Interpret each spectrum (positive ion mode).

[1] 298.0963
136.0623	100	C5H6N5+
110.0689	14
180.0991	11
182.0864	10
136.0364	8
130.0640	8
164.0989	8
194.0632	8
119.0722	7
149.0635	7	C6H13O2S+
162.0523	7
95.0599	6	C5H7N2+
252.0703	6
272.0385	6
Annotation: Tentative composition C11H16N5O3S+. Elutes at 2.6 min.
Structure candidates for C11H15N5O3S [M+H]+, most likely first: 5'-methylthioadenosine, CSCC1OC(n2cnc3c(N)ncnc32)C(O)C1O: 0.10 | CSC1C(O)C(CO)OC1n1cnc2c(N)ncnc21: 0.04 | none of these: 0.86

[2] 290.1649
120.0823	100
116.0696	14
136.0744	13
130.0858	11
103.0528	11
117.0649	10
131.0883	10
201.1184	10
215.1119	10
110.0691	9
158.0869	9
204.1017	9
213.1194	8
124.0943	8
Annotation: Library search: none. No confident formula. Elutes at 2.8 min.

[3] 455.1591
106.0659	100	C7H8N+
259.0685	68	C10H13NO7+•
160.0414	60
233.0920	43	C12H13N2O3+
213.0648	40
251.1015	35	C12H15N2O4+
261.0852	33	C5H17N4O6S+
333.0842	28
114.0361	25
205.1026	25
118.0652	23	C8H8N+
110.0730	20
185.0702	19
262.0898	18	C14H16NO2S+
Annotation: Likely formula C19H26N4O7S ([M+H]+, ion C19H27N4O7S+). Elutes at 3.0 min.
Structure candidates for C19H26N4O7S [M+H]+, most likely first: CC1(C)SC(C(NC(=O)C(N)c2ccccc2)C(=O)NC(CO)C(=O)O)NC1C(=O)O (in silico): 0.15 | none of these: 0.85

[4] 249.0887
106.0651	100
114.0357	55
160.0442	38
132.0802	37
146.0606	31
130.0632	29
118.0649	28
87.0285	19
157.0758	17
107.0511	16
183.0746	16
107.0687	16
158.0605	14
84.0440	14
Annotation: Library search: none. No confident formula. Small ions: 157.0758 C10H9N2+, 132.0802 C9H10N+, 118.0649 C8H8N+, 106.0651 C7H8N+, 84.0440 C4H6NO+. Elutes at 3.0 min.

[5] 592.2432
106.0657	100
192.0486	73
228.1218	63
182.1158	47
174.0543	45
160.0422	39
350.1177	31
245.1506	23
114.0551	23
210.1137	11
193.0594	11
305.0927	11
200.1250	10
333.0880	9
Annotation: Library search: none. No confident formula. Small ions: 114.0551 C5H8NO2+, 106.0657 C7H8N+. Elutes at 3.1 min.

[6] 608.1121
191.0814	100
106.0654	65	C7H8N+
179.0484	47
294.0932	45
369.1208	44
333.0872	39
160.0411	24
249.0706	22
201.0665	21
259.0690	20
295.0926	16
146.0598	13	C9H8NO+
352.0966	12
187.0903	12
Annotation: Tentative composition C25H22N9O6S2+. Elutes at 3.2 min.

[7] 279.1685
120.0803	100	C8H10N+
103.0543	40	C8H7+
105.0696	16	C8H9+
91.0552	12
114.0381	7
86.0889	7
116.0478	7
162.0434	7
84.0446	7	C4H6NO+
201.0949	7
134.0331	6
165.1175	6
167.0645	6
130.0814	6
Annotation: Likely formula C15H22N2O3 ([M+H]+, ion C15H23N2O3+). Likely class: Carboxylic acids and derivatives. Elutes at 3.3 min.

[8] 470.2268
220.0955	100
163.0377	100	C7H5N3O2+•
308.1990	33	C18H28O4+•
291.1656	29
213.1263	20	C13H15N3+•
237.1224	14	C12H17N2O3+
292.1676	13
291.1379	12	C20H19O2+
164.0384	12
151.0427	11
213.0639	10	C9H11NO5+•
221.0948	10	C14H11N3+•
135.0411	10
136.0790	10
Annotation: Composition C25H32N3O6+; not identified further. Elutes at 3.4 min.

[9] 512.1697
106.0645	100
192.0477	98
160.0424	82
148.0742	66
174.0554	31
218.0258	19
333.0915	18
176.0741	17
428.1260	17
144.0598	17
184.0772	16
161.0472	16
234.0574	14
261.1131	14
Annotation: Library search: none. No confident formula. Small ions: 106.0645 C7H8N+. Elutes at 3.5 min.

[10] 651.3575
282.1306	100
423.2151	24
116.0719	23
283.1353	23
263.1423	22	C19H19O+
395.2155	20
276.0681	19
177.0530	19	C8H7N3O2+•
207.0636	16	C9H9N3O3+•
250.1249	16
162.0536	15	C7H6N4O+•
213.1246	14
147.0488	14
229.1529	13
Annotation: Likely formula C32H50N4O10 ([M+H]+, ion C32H51N4O10+). A better scan would help confirm this. Elutes at 4.0 min.
Structure candidates for C32H50N4O10 [M+H]+, most likely first: CC(C)CC(NC(=O)C(Cc1ccccc1)NCC(=O)C(O)C(O)C(O)CO)C(=O)NC(CC(C)C)C(=O)N1CCCC1C(=O)O (in silico): 0.14 | none of these: 0.86

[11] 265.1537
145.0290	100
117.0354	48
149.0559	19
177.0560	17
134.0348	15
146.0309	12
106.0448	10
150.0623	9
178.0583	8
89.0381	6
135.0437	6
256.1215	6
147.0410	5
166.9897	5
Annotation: Tentative composition C14H21N2O3+. The call may need more than this one scan. Elutes at 4.4 min.

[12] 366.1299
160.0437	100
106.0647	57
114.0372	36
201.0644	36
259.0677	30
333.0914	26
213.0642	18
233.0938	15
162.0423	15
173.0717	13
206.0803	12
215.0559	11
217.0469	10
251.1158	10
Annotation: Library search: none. No confident formula. Small ions: 106.0647 C7H8N+. Elutes at 4.5 min.

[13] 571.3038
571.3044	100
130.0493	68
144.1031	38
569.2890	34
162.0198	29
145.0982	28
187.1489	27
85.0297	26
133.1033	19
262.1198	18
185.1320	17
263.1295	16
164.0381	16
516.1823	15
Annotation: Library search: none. No confident formula. Small ions: 130.0493 C5H8NO3+. Elutes at 4.5 min.

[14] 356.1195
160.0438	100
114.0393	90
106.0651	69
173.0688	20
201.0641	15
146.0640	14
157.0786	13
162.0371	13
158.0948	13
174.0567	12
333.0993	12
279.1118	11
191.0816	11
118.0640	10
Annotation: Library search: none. No confident formula. Small ions: 106.0651 C7H8N+. Elutes at 4.6 min.

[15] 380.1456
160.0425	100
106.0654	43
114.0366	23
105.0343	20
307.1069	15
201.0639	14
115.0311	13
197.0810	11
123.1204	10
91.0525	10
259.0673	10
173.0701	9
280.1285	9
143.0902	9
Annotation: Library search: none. No confident formula. Small ions: 106.0654 C7H8N+. Elutes at 4.9 min.

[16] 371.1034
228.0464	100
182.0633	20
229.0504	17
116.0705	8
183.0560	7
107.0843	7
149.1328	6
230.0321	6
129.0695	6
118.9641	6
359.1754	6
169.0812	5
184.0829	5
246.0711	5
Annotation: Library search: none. No confident formula. Small ions: 149.1328 C11H17+, 129.0695 C10H9+, 116.0705 C5H10NO2+. Elutes at 5.0 min.

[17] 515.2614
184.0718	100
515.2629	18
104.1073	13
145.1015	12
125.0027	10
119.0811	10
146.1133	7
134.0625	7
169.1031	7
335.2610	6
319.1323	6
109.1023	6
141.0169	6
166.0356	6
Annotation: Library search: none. No confident formula. Small ions: 145.1015 C11H13+, 119.0811 C4H11N2O2+, 104.1073 C5H14NO+. Elutes at 6.2 min.

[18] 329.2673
95.0864	100	C7H11+
109.1011	50	C8H13+
107.0874	39
91.0552	32	C7H7+
93.0707	26	C7H9+
119.0855	24	C9H11+
105.0698	24	C8H9+
81.0703	21	C6H9+
79.0540	19	C6H7+
159.1133	18
145.1024	16
108.0890	12
123.1181	11
121.1001	11
Annotation: Tentative composition C19H37O4+. The call may need more than this one scan. Elutes at 6.7 min.

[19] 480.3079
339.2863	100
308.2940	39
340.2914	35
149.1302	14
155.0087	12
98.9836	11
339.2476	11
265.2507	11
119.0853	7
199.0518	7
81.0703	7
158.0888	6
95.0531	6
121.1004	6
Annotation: Composition C23H47NO7P+; not identified further. A better scan would help confirm this. Elutes at 6.7 min.

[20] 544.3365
485.2648	100	C23H43NaO7P+ loss of C3H9N
104.1072	90	C5H14NO+
146.9815	68	C2H5NaO4P+
486.2687	37
339.2866	18	C19H40NaO3+
237.2234	14
487.2737	9
149.1308	8
485.2088	7
219.2126	7
340.2993	7	C24H38N+
441.2314	6
93.0686	6
86.0993	6
Annotation: Likely formula C26H52NO7P ([M+Na]+, ion C26H52NNaO7P+). Likely class: Glycerophospholipids. Elutes at 6.8 min.

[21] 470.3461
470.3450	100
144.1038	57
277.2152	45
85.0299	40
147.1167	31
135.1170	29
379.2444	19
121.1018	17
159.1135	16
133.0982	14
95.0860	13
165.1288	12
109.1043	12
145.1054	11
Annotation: Tentative composition C26H48NO6+. Elutes at 6.9 min.

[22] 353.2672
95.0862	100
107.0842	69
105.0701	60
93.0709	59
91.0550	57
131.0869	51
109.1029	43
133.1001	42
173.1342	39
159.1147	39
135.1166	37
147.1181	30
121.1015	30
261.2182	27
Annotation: Composition C21H37O4+; not identified further. A better scan would help confirm this. Elutes at 7.3 min.

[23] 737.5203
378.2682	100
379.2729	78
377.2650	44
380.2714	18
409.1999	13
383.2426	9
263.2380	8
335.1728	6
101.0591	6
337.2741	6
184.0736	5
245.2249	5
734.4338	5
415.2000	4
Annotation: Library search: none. Formula candidates: C41H74N2O7P+ (85% of fragment height). Elutes at 7.7 min.

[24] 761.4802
761.4803	100
664.4252	7
331.2232	6
315.2329	6	C21H31O2+
199.1145	6
457.2363	6	C28H34NaO4+
759.4752	6
127.0409	5	C9H5N+•
184.0671	5
214.1635	5
599.4122	5	C32H56N4NaO5+
450.3283	4	C23H45N3NaO4+
431.2645	4
717.4930	4	C41H66N4NaO5+ loss of CO2
Annotation: Likely formula C42H66N4O7 ([M+Na]+, ion C42H66N4NaO7+). Likely class: Carboxylic acids and derivatives. This ion alone may not settle the call. Elutes at 7.9 min.

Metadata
Organism or sample type: Mus musculus
Mass spectrometer: maXis
Preparation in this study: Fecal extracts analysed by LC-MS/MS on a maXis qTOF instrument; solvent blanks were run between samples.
This injection: time: week 1; treatment: antibiotics (ampicillin, vancomycin, neomycin, metronidazole) and bile acid gavage; method: maXis qTOF, LC-MS/MS; material: feces
Project: Antibiotic Mice Gavage Fecal Longitudinal Study
